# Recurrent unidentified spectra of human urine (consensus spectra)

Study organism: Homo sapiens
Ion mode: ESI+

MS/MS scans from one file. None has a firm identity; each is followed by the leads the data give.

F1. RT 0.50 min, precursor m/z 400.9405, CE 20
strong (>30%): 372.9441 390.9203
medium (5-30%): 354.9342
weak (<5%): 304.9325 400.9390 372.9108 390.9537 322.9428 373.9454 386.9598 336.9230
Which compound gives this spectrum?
Likely inorganic or metal-containing ion. Estimated probability 0.65.

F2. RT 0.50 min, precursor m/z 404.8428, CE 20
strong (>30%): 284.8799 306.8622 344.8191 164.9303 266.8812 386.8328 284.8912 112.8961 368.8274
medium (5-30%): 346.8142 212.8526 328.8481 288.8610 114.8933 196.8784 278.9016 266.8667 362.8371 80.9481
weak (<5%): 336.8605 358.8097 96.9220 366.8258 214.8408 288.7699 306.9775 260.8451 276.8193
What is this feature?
Likely inorganic or metal-containing ion. Estimated probability 0.65.

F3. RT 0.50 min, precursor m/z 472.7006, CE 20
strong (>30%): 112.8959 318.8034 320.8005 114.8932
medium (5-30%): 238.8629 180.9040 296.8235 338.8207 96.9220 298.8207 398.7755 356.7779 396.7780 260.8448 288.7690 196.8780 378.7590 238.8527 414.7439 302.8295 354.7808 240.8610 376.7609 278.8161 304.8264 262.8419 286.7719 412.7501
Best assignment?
Likely inorganic or metal-containing ion. Estimated probability 0.65.

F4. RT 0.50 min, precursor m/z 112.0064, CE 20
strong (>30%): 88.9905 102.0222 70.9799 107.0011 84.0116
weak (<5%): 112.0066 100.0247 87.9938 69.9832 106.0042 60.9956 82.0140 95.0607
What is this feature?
Reads as calcium adduct ion (CaC3H6NO+). Estimated probability 0.65.

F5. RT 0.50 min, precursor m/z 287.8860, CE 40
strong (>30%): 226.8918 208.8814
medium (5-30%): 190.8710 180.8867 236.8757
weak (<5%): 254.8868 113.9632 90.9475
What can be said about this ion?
Likely inorganic or metal-containing ion. Estimated probability 0.80.

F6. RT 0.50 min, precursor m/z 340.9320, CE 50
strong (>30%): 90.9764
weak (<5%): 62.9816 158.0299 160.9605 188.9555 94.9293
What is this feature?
Likely inorganic or metal-containing ion. Estimated probability 0.65.

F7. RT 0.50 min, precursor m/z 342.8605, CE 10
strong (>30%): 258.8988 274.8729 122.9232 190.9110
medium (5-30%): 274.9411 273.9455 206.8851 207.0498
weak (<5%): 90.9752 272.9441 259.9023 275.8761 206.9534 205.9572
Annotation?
Likely inorganic or metal-containing ion. Estimated probability 0.65.

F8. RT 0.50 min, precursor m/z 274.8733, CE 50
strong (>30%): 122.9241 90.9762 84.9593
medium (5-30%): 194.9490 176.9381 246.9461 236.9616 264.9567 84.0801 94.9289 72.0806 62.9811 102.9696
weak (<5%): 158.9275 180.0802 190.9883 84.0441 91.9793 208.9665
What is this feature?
Likely inorganic or metal-containing ion. Estimated probability 0.65.

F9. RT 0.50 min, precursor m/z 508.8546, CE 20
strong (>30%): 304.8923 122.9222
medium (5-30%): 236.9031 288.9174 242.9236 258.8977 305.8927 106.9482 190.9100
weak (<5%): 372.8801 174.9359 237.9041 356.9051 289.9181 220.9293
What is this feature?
Likely inorganic or metal-containing ion. Estimated probability 0.80.

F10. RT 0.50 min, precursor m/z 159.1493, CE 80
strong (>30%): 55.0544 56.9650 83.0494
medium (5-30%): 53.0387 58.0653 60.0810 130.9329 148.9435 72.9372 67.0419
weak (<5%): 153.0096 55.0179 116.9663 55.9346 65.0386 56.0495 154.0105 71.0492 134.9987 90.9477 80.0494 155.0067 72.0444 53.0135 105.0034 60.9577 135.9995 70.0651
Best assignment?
C8H19N2O+; most likely C8H18N2O as [M+H]+. No structure assigned. Estimated probability 0.88.
Annotated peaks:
83.0494: C5H7O+
60.0810: C3H10N+
58.0653: C3H8N+
55.0544: C4H7+
55.0179: C3H3O+
53.0387: C4H5+

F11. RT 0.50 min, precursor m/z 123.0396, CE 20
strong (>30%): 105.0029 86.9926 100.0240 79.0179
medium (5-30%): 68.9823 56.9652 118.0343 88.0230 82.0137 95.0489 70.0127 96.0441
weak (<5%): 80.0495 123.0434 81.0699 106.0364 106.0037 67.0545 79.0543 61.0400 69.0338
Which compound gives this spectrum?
Not annotated.

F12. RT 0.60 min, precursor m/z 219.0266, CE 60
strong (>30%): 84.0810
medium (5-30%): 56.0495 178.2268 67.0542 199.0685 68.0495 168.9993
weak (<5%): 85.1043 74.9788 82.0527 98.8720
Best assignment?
Small ions: 68.0495 C4H6N+, 67.0542 C5H7+, 56.0495 C3H6N+.

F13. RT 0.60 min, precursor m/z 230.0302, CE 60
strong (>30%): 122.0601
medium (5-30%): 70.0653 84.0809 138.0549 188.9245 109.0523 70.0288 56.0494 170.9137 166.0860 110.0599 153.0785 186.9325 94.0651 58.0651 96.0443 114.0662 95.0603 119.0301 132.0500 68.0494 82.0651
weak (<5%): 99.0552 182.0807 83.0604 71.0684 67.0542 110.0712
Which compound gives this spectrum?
Best ion formula, uncertain: C7H10KN3NaO2+. This ion alone may not settle the call. Estimated probability 0.81.
Annotated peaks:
122.0601: C7H8NO+
114.0662: C4H8N3O+
110.0599: C6H8NO+
109.0523: C6H7NO+•
99.0552: C4H7N2O+
96.0443: C5H6NO+
95.0603: C5H7N2+
94.0651: C6H8N+
84.0809: C5H10N+
83.0604: C4H7N2+
82.0651: C5H8N+
70.0653: C4H8N+
70.0288: C3H4NO+
68.0494: C4H6N+
67.0542: C5H7+
58.0651: C3H8N+
56.0494: C3H6N+

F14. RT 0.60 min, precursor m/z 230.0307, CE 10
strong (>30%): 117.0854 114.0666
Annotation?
Best ion formula, uncertain: C7H10KN3NaO2+. This ion alone may not settle the call. Much of the strong signal is not assigned to this ion.

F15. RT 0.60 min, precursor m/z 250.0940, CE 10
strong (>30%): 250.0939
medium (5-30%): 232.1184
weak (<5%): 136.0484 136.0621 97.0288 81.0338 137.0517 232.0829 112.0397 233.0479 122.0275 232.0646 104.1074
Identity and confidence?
Small ions: 136.0621 C5H6N5+, 112.0397 C5H6NO2+, 104.1074 C5H14NO+, 97.0288 C5H5O2+, 81.0338 C5H5O+.

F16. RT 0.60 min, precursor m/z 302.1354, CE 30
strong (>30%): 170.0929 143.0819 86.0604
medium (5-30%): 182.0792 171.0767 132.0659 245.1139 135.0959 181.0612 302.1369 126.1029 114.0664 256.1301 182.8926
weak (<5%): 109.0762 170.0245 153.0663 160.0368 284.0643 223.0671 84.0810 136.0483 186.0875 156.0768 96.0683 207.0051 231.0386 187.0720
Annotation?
Best ion formula, uncertain: C12H20N3O6+. Estimated probability 0.57.
Annotated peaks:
302.1369: C12H20N3O6+ (precursor)
256.1301: C11H18N3O4+
245.1139: C10H17N2O5+
181.0612: C8H9N2O3+
171.0767: C7H11N2O3+
170.0929: C7H12N3O2+
153.0663: C7H9N2O2+
143.0819: C6H11N2O2+
132.0659: C5H10NO3+
126.1029: C6H12N3+
114.0664: C4H8N3O+
109.0762: C6H9N2+
86.0604: C4H8NO+

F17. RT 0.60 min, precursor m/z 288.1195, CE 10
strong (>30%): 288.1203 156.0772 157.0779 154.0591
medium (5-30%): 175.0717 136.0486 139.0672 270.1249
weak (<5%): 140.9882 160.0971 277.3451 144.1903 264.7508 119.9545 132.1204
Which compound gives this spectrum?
Neutral losses: C5H8O4 to 156.0772. Small ions: 156.0772 C6H10N3O2+.

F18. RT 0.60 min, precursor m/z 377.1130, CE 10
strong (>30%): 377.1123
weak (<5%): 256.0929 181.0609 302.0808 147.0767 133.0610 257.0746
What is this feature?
Ranked ion formulas (unconfirmed): C13H21N4O7S+ 0.27. Neutral losses: C2H5NO2 to 302.0808. Small ions: 147.0767 C5H11N2O3+.

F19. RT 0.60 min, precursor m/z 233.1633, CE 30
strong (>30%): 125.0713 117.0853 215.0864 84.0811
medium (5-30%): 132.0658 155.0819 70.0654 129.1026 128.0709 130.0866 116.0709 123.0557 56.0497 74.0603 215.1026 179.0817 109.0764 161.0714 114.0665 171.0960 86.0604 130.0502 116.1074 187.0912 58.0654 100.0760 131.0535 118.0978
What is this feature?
Small ions: 129.1026 C6H13N2O+, 125.0713 C6H9N2O+, 123.0557 C6H7N2O+, 116.1074 C6H14NO+, 109.0764 C6H9N2+, 100.0760 C5H10NO+, 86.0604 C4H8NO+, 84.0811 C5H10N+, 74.0603 C3H8NO+, 70.0654 C4H8N+, 58.0654 C3H8N+, 56.0497 C3H6N+. Possible markers: 84.0811 (lysine or pipecolate immonium), 70.0654 (proline immonium).
